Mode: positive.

dict(spectrum="F1", pepmass=475.3258, charge_state="1+", peak_list=[(86.097, 22, "C5H12N+"), (102.055, 3, "C4H8NO2+"), (116.071, 4, "C5H10NO2+"), (117.055, 3, "C5H9O3+"), (129.066, 3, "C5H9N2O2+"), (130.086, 3, "C6H12NO2+"), (146.118, 6, "C7H16NO2+"), (171.077, 10, "C7H11N2O3+"), (183.113, 3, "C9H15N2O2+"), (187.144, 3, "C9H19N2O2+"), (203.103, 5, "C8H15N2O4+"), (215.139, 9, "C10H19N2O3+"), (231.098, 15, "C10H14N3NaO2+•"), (243.134, 3, "C11H19N2O4+"), (245.186, 4, "C12H25N2O3+"), (261.128, 3, "C19H17O+"), (275.160, 2, "C13H22N3NaO2+•"), (475.326, 100, "C24H44N4NaO4+ precursor")])
Result: [M+Na]+ of C24H44N4O4; best candidate, uncertain: O=C1CCCCC(=O)NCCCCCCNC(=O)CCCCC(=O)NCCCCCCN1. Class: Lactams. Another ion of the same compound would help confirm this. Estimated probability 0.63. It comes off at 4.5 min.

dict(spectrum="F2", pepmass=401.1745, charge_state="1+", peak_list=[(86.097, 100, "C5H12N+"), (130.086, 27, "C6H12NO2+"), (131.086, 12, "C10H11+"), (143.118, 25, "C7H15N2O+"), (146.118, 40, "C7H16NO2+"), (149.096, 15, "C10H13O+"), (157.134, 15, "C8H17N2O+"), (171.149, 54, "C9H19N2O+"), (185.128, 19, "C9H17N2O2+"), (185.165, 19, "C10H21N2O+"), (191.049, 29), (199.144, 26, "C10H19N2O2+"), (203.139, 34, "C9H19N2O3+"), (209.117, 22, "C12H17O3+"), (217.154, 17), (323.143, 15, "C16H23N2O3S+"), (383.165, 25), (401.171, 41, "C18H29N2O6S+ precursor")])
Result: Likely formula C18H28N2O6S ([M+H]+, ion C18H29N2O6S+). Estimated probability 0.86. It comes off at 4.6 min.

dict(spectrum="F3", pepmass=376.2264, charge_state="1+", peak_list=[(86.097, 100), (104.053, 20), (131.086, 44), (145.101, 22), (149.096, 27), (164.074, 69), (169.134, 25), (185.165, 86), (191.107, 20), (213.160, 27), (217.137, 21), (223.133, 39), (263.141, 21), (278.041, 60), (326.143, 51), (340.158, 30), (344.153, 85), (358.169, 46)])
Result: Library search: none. No formula scored well. Small ions: 169.134 C9H17N2O+, 149.096 C10H13O+, 145.101 C11H13+, 131.086 C10H11+, 86.097 C5H12N+. Possible markers: 86.097 (leucine or isoleucine immonium). It comes off at 4.6 min.

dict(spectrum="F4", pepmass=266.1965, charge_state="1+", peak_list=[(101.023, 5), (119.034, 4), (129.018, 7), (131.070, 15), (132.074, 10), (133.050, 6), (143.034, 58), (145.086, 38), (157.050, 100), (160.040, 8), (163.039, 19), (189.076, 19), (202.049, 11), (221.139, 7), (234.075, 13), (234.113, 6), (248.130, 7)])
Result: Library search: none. No formula scored well. It comes off at 4.6 min.

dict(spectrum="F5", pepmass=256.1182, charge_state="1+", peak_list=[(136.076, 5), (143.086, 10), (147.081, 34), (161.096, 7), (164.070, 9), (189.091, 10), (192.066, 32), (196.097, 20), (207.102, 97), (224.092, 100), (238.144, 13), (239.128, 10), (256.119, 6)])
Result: Likely calcium adduct ion: CaC9H23NO3Na+. Estimated probability 0.58. It comes off at 4.6 min.

dict(spectrum="F6", pepmass=248.1495, charge_state="1+", peak_list=[(83.086, 41, "C6H11+"), (97.065, 50, "C6H9O+"), (107.086, 23, "C8H11+"), (109.065, 32, "C7H9O+"), (111.080, 8, "C7H11O+"), (125.096, 17, "C8H13O+"), (129.091, 16, "C7H13O2+"), (135.080, 12, "C9H11O+"), (141.055, 100), (153.091, 19, "C9H13O2+"), (155.070, 7, "C8H11O3+"), (163.076, 19, "C10H11O2+"), (171.102, 9, "C9H15O3+"), (181.086, 15, "C10H13O3+"), (195.102, 16, "C11H15O3+"), (199.097, 91, "C10H15O4+"), (213.112, 27, "C11H17O4+"), (231.123, 7, "C11H19O5+")])
Result: Likely formula C11H18O5 ([M+NH4]+, ion C11H22NO5+). Estimated probability 0.98. It comes off at 4.6 min.

dict(spectrum="F7", pepmass=374.2288, charge_state="1+", peak_list=[(86.097, 100, "C5H12N+"), (87.100, 38), (109.065, 13, "C7H9O+"), (123.081, 12), (141.103, 13, "C7H13N2O+"), (146.118, 29, "C7H16NO2+"), (169.098, 24, "C8H13N2O2+"), (183.114, 11, "C9H15N2O2+"), (184.116, 11), (200.139, 33, "C9H18N3O2+"), (201.123, 14, "C9H17N2O3+"), (201.143, 36), (228.134, 16, "C10H18N3O3+"), (229.119, 15, "C10H17N2O4+"), (229.138, 21), (261.112, 11), (321.135, 13), (339.144, 18)])
Result: Ion formula probably C17H32N3O6+. Estimated probability 0.54. It comes off at 4.7 min.

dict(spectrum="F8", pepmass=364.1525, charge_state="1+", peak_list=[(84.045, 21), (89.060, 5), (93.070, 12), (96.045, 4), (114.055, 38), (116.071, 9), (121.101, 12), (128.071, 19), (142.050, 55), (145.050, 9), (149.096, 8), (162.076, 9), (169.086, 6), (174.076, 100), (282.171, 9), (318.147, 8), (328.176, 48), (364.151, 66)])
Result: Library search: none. Tentative formulas, best first: C16H27ClNO6+ (score 0.15, explains 100%). Precursor loses HCl to 328.176. Small ions: 174.076 C7H12NO4+, 169.086 C9H13O3+, 162.076 C6H12NO4+, 149.096 C10H13O+, 145.050 C6H9O4+, 142.050 C6H8NO3+, 128.071 C6H10NO2+, 116.071 C5H10NO2+, 114.055 C5H8NO2+, 93.070 C7H9+, 84.045 C4H6NO+. Possible markers: 84.045 (glutamate or glutamine fragment). It comes off at 4.7 min.

dict(spectrum="F9", pepmass=253.1048, charge_state="1+", peak_list=[(105.070, 7, "C8H9+"), (107.047, 100, "C5H8NaO+"), (133.065, 9, "C9H9O+"), (147.081, 10, "C10H11O+"), (151.076, 7, "C9H11O2+"), (161.060, 8, "C10H9O2+"), (175.075, 13, "C11H11O2+"), (175.112, 7), (177.089, 30, "C9H14NaO2+"), (179.071, 11, "C10H11O3+"), (189.055, 8), (193.086, 14, "C11H13O3+"), (195.100, 15, "C9H16NaO3+"), (217.123, 8), (221.082, 7), (235.096, 6), (235.133, 19), (253.106, 21, "C11H18NaO5+ precursor")])
Result: Ion formula probably C11H18NaO5+. Another ion of the same compound would help confirm this. Estimated probability 0.71. It comes off at 4.7 min.

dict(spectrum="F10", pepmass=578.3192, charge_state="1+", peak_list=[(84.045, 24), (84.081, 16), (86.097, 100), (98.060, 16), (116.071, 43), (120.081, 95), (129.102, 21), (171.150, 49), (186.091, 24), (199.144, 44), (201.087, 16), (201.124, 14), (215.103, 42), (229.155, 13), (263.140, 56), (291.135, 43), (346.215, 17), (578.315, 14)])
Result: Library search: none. Tentative formulas, best first: C28H44N5O8+ (score 0.64, explains 97%). Top candidate: [M+H]+ of C28H43N5O8. If C28H44N5O8+: main product ions: 291.135 C15H19N2O4+, 263.140 C14H19N2O3+, 229.155 C11H21N2O3+, 215.103 C9H15N2O4+, 201.124 C9H17N2O3+, 201.087 C8H13N2O4+, 199.144 C10H19N2O2+, 186.091 C12H12NO+, 171.150 C9H19N2O+, 129.102 C6H13N2O+, 120.081 C8H10N+, 116.071 C5H10NO2+, 98.060 C5H8NO+, 86.097 C5H12N+, 84.081 C5H10N+, 84.045 C4H6NO+. It comes off at 4.7 min.

dict(spectrum="F11", pepmass=167.1068, charge_state="1+", peak_list=[(79.055, 36, "C6H7+"), (81.070, 10, "C6H9+"), (83.049, 11, "C5H7O+"), (84.960, 100), (93.070, 35, "C7H9+"), (95.049, 14, "C6H7O+"), (102.970, 18), (105.070, 23, "C8H9+"), (107.049, 35, "C7H7O+"), (107.086, 81, "C8H11+"), (109.065, 25, "C7H9O+"), (121.065, 12, "C8H9O+"), (121.101, 36), (125.096, 9, "C8H13O+"), (131.086, 8, "C10H11+"), (135.044, 13), (149.096, 70, "C10H13O+"), (167.107, 65, "C10H15O2+ precursor")])
Result: The ion is C10H15O2+. Estimated probability 1.00. It comes off at 4.7 min.

dict(spectrum="F12", pepmass=452.2034, charge_state="1+", peak_list=[(84.045, 39, "C4H6NO+"), (98.060, 23, "C5H8NO+"), (116.071, 100, "C5H10NO2+"), (120.081, 36, "C8H10N+"), (180.102, 34, "C10H14NO2+"), (186.092, 4, "C12H12NO+"), (227.103, 5, "C10H15N2O4+"), (231.113, 21, "C13H15N2O2+"), (245.129, 26, "C14H17N2O2+"), (255.098, 7, "C11H15N2O5+"), (273.108, 29, "C11H17N2O6+"), (291.134, 18, "C15H19N2O4+"), (305.150, 90, "C16H21N2O4+"), (323.160, 4, "C16H23N2O5+")])
Result: Ion formula probably C21H30N3O8+. Estimated probability 0.55. It comes off at 4.7 min.

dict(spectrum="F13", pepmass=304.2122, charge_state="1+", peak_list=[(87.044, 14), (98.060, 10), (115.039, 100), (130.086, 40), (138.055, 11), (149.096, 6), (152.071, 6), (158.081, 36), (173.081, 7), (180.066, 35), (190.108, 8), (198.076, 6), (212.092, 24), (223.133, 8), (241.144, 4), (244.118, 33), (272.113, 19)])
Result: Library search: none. Tentative formulas, best first: C15H30NO5+ (score 0.24, explains 70%). Small ions: 173.081 C8H13O4+, 158.081 C7H12NO3+, 130.086 C6H12NO2+, 115.039 C5H7O3+, 98.060 C5H8NO+, 87.044 C4H7O2+. It comes off at 4.8 min.

dict(spectrum="F14", pepmass=354.1776, peak_list=[(75.044, 6, "C3H7O2+"), (83.013, 1, "C4H3O2+"), (85.029, 3, "C4H5O2+"), (87.044, 6, "C4H7O2+"), (89.024, 5, "C3H5O3+"), (103.039, 2, "C4H7O3+"), (115.039, 2, "C5H7O3+"), (117.055, 2, "C5H9O3+"), (147.065, 18, "C6H11O4+"), (180.102, 1, "C10H14NO2+"), (181.072, 1, "C7H9N4O2+"), (208.120, 23, "C9H14N5O+"), (222.135, 9, "C10H16N5O+"), (250.130, 19, "C11H16N5O2+"), (354.178, 100, "C15H24N5O5+ precursor")])
Result: Ion formula probably C15H24N5O5+. Estimated probability 0.53. It comes off at 4.8 min.

dict(spectrum="F15", pepmass=422.1922, charge_state="1+", peak_list=[(84.045, 7, "C4H6NO+"), (86.097, 14, "C5H12N+"), (116.071, 12, "C5H10NO2+"), (120.081, 100, "C8H10N+"), (130.050, 5, "C5H8NO3+"), (144.066, 6, "C6H10NO3+"), (162.076, 40, "C6H12NO4+"), (211.144, 8, "C11H19N2O2+"), (229.155, 7, "C11H21N2O3+"), (233.165, 7, "C14H21N2O+"), (309.145, 14, "C15H21N2O5+")])
Result: Likely formula C20H27N3O7 ([M+H]+, ion C20H28N3O7+). Estimated probability 0.87. It comes off at 4.8 min.

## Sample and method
Source: Pseudo-nitzschia cuspidata
MS platform: Q Exactive
Study design: Cultures of the diatom Pseudo-nitzschia cuspidata treated with jasmonic acid were analysed by LC-MS on a Q Exactive, alongside domoic acid and related standards, blanks and QC runs.
Method: Q Exactive
Treatment: jasmonic acid
Project: 220420 PcuspJA EnvMetabOrbi
